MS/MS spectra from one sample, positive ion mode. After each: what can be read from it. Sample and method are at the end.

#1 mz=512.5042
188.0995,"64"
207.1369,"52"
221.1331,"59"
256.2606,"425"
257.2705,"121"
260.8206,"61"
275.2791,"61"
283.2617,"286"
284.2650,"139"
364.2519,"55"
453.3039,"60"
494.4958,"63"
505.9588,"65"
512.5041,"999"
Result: Tentative composition C32H66NO3+. It comes off at 12.3 min.

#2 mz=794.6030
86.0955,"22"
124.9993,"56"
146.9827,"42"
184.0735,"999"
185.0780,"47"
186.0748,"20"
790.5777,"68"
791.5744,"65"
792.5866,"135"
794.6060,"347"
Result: Tentative composition C46H85NO7P+. Estimated probability 0.63. It comes off at 12.5 min.
Peak assignments: 794.6060 = precursor | 124.9993 = C2H6O4P+

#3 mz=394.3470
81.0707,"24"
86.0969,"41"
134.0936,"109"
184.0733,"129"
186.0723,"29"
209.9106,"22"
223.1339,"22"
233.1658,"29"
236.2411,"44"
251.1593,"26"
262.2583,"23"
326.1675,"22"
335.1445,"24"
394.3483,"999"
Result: Formula: undetermined. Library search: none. It comes off at 12.5 min.

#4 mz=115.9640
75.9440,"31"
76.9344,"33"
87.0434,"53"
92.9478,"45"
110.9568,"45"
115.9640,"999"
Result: Likely inorganic or metal-containing ion. Estimated probability 0.65. It comes off at 12.6 min.

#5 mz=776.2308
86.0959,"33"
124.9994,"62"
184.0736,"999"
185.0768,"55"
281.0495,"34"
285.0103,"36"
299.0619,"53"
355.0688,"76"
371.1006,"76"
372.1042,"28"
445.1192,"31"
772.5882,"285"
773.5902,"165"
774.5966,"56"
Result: Likely siloxane background ion. This scan alone may not settle the call. Estimated probability 0.93. It comes off at 12.7 min.

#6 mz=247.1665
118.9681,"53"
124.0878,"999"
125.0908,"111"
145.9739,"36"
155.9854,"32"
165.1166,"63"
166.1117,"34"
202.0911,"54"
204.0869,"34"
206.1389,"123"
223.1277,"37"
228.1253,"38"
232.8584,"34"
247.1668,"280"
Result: Composition C12H19N6+; not identified further. This scan alone may not settle the call. Estimated probability 0.97. It comes off at 12.7 min.
Peak assignments: 247.1668 = precursor | 206.1389 = C10H16N5+ (C2H3N lost) | 124.0878 = C6H10N3+ (C6H9N3 lost)

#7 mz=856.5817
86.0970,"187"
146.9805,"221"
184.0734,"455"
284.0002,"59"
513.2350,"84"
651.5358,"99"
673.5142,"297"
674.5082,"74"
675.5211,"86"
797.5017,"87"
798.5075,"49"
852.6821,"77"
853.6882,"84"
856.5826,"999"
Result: Tentative composition C48H84NNaO8P+. Estimated probability 0.74. It comes off at 12.7 min.
Peak assignments: 856.5826 = precursor | 798.5075 = C44H74NNaO8P+ (C4H10 lost) | 513.2350 = C27H39NaO6P+ | 86.0970 = C5H12N+

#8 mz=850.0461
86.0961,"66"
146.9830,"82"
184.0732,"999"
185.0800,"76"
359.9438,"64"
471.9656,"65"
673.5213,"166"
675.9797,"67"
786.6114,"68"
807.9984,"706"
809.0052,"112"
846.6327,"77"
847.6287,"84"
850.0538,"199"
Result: Neutral losses: C3H6 to 807.9984. Formula: undetermined. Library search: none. It comes off at 12.7 min.

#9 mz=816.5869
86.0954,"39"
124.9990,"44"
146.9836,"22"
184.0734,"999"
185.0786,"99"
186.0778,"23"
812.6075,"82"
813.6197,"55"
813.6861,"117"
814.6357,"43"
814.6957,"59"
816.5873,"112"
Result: Tentative composition C48H83NO7P+. This ion alone may not settle the call. Estimated probability 0.69. It comes off at 12.8 min.
Peak assignments: 816.5873 = precursor | 124.9990 = C2H6O4P+

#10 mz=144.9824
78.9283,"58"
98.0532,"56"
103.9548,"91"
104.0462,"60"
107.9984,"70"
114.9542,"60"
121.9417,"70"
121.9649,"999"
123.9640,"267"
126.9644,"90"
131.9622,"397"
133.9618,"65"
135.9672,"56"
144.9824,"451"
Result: Likely inorganic or metal-containing ion. Estimated probability 0.80. It comes off at 12.8 min.

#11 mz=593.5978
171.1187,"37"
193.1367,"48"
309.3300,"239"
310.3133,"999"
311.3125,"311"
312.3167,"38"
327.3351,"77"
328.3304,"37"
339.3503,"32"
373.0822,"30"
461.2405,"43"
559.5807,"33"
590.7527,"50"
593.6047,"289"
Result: Composition C38H77N2O2+; not identified further. This scan alone may not settle the call. It comes off at 12.8 min.

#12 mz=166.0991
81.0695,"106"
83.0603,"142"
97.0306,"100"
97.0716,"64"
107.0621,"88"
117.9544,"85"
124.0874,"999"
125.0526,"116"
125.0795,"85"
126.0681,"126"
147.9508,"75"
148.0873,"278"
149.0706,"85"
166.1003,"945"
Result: Neutral losses: H2O to 148.0873, C2H2O to 124.0874. Formula: undetermined. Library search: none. It comes off at 12.9 min.

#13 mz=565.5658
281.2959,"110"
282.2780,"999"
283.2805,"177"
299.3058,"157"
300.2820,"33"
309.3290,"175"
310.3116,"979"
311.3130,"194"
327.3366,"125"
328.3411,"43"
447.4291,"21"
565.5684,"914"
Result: Likely N-[2-(hexadecanoylamino)ethyl]octadecanamide, CCCCCCCCCCCCCCCCCC(=O)NCCNC(=O)CCCCCCCCCCCCCCC or a close isomer (C36H72N2O2, [M+H]+). Estimated probability 0.73. It comes off at 13.0 min.
Structure candidates for C36H72N2O2 [M+H]+, most likely first: N-[2-(hexadecanoylamino)ethyl]octadecanamide, CCCCCCCCCCCCCCCCCC(=O)NCCNC(=O)CCCCCCCCCCCCCCC (0.73) | something else (0.27)
Peak assignments: 565.5684 = precursor | 327.3366 = C20H43N2O+ | 310.3116 = C20H40NO+ | 299.3058 = C18H39N2O+ | 282.2780 = C18H36NO+ | 281.2959 = C18H37N2+

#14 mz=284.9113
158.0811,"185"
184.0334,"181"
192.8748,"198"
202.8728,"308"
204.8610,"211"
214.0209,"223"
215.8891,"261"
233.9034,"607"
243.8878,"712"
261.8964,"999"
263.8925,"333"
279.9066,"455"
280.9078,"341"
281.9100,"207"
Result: Likely inorganic or metal-containing ion. Estimated probability 0.65. It comes off at 13.1 min.

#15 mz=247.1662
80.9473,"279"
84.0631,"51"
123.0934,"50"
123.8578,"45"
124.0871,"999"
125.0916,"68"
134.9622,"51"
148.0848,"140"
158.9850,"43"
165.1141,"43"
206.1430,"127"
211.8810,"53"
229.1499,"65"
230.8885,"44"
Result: Tentative composition C12H19N6+. This scan alone may not settle the call. Estimated probability 0.90. It comes off at 13.2 min.
Peak assignments: 165.1141 = C8H13N4+ (C4H6N2 lost) | 124.0871 = C6H10N3+ (C6H9N3 lost)

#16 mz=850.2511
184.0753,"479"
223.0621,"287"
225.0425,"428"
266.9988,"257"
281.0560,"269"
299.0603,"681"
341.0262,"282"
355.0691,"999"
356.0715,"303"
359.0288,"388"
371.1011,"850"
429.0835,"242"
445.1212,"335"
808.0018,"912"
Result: Likely siloxane background ion. Estimated probability 0.95. It comes off at 13.3 min.

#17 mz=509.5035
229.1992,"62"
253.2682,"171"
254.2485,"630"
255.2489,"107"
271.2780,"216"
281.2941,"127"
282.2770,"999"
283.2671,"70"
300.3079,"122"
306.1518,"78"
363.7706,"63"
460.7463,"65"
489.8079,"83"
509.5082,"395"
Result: Composition C32H65N2O2+; not identified further. This scan alone may not settle the call. It comes off at 13.3 min.

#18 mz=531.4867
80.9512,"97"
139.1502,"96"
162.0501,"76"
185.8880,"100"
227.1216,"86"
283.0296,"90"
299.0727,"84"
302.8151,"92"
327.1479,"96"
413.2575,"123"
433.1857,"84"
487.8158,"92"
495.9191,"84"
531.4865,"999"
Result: Composition C32H64N2NaO2+; not identified further. This ion alone may not settle the call. It comes off at 13.3 min.

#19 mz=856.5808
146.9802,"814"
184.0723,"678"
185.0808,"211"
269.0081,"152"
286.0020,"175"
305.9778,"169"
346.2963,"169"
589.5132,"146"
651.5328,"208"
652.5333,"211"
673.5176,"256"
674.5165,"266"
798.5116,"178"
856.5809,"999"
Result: Tentative composition C50H83NO8P+. This scan alone may not settle the call. It comes off at 13.3 min.

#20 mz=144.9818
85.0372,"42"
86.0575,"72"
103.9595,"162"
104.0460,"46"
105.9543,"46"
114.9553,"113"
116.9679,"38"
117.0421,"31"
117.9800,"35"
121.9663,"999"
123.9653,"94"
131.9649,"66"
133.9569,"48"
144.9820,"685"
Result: Likely inorganic or metal-containing ion. Estimated probability 0.80. It comes off at 13.4 min.

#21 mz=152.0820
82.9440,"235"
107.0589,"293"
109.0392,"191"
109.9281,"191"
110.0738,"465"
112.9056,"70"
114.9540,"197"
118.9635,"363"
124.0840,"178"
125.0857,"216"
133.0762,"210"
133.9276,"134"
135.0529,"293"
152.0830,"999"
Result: Tentative composition C7H10N3O+. This spectrum alone may not be enough to confirm it. It comes off at 13.4 min.

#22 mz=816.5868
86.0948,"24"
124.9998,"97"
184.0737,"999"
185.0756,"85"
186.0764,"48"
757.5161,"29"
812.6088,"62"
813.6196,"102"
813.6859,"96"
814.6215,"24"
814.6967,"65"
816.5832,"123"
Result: Tentative composition C48H83NO7P+. This ion alone may not settle the call. Estimated probability 0.57. It comes off at 13.5 min.
Peak assignments: 816.5832 = precursor | 124.9998 = C2H6O4P+

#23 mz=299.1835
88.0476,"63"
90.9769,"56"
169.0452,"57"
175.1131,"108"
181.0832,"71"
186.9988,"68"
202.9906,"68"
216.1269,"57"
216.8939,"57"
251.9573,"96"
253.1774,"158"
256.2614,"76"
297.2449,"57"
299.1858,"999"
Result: Neutral losses: CH2O2 to 253.1774. Formula: undetermined. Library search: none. It comes off at 13.5 min.

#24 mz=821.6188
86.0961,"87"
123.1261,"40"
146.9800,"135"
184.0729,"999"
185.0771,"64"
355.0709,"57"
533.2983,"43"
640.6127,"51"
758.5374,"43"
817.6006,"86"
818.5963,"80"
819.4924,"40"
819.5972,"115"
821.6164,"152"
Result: A weak lead: SM 42:6;O3, C47H85N2O7P, [M+H]+. Estimated probability 0.58. It comes off at 13.5 min.
Peak assignments: 821.6164 = precursor | 86.0961 = C5H12N+

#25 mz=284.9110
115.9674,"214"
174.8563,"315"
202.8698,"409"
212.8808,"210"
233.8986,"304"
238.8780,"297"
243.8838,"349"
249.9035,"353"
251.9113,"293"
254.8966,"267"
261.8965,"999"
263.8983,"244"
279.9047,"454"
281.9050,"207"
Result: Likely inorganic or metal-containing ion. Estimated probability 0.65. It comes off at 13.5 min.

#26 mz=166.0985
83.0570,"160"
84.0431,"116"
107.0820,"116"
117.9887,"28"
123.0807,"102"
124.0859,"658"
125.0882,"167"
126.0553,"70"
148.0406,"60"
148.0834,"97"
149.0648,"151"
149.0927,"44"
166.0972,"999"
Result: Tentative composition C8H12N3O+. This scan alone may not settle the call. It comes off at 13.6 min.

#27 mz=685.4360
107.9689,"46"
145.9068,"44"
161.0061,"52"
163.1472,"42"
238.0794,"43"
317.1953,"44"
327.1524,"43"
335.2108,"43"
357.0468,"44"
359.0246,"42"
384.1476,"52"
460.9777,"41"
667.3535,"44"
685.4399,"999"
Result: Composition C42H63NaO4P+; not identified further. This ion alone may not settle the call. It comes off at 13.6 min.

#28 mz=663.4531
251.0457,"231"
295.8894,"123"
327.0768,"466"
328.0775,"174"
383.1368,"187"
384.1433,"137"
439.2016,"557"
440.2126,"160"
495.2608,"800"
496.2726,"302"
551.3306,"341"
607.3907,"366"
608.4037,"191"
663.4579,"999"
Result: Composition C42H64O4P+; not identified further. It comes off at 13.6 min.

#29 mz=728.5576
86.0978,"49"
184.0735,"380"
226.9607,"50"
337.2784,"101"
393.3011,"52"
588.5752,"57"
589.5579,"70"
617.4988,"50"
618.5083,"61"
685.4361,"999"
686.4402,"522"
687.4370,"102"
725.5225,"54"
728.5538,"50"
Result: Tentative composition C41H79NO7P+. Some main peaks are unassigned, so the spectrum may be mixed. It comes off at 13.6 min.

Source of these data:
Organism: Homo sapiens
Acquired on: maXis 4G
Preparation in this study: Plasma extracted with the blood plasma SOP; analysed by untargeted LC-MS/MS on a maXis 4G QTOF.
Material: blood plasma
Clinical group: liver cirrhosis
Study: Nobel twin study blood plasma
Keywords: blood, serum, twins, NAFLD, Cirrhosis
